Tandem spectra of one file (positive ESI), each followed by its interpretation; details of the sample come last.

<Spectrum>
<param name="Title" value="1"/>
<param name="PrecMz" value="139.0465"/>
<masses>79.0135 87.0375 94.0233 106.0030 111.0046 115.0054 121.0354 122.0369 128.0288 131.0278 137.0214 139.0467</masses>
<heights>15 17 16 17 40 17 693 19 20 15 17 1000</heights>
<assignment>"" "" "" "" "" "" "C4H6N2NaO+" "" "" "" "" "precursor"</assignment>
</Spectrum>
Tentative composition C4H8N2NaO2+. tR 0.3 min.

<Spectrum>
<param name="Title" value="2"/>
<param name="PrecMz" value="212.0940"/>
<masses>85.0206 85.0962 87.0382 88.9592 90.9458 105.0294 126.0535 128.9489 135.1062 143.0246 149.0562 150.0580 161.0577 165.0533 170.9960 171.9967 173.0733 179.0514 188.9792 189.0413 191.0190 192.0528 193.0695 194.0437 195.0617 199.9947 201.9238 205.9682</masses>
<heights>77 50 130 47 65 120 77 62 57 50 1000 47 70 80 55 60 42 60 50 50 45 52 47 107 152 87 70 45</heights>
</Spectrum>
Tentative composition C10H14NO4+. This scan alone may not settle the call. tR 0.5 min.

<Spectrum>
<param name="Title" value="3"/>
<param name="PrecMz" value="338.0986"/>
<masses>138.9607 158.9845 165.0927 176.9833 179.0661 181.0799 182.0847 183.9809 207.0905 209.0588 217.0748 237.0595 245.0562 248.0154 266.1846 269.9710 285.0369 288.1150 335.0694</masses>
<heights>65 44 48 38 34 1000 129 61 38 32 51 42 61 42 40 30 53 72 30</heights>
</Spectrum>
Candidate ion formulas, none certain: C15H17FN3O3S+ (score 0.89, explains 85%). Top candidate: [M+H]+ of C15H16FN3O3S. Assuming C15H17FN3O3S+: peaks explained: 288.1150 C15H15FN3O2+, 248.0154 C12H7FNO2S+, 217.0748 C12H10FN2O+, 158.9845 C4H3N2O3S+. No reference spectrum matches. tR 1.7 min.

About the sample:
Organism: Homo sapiens
Acquired on: maXis
Sample: clinical group: healthy; material: skin
Project: DrugMetabolism
Keywords: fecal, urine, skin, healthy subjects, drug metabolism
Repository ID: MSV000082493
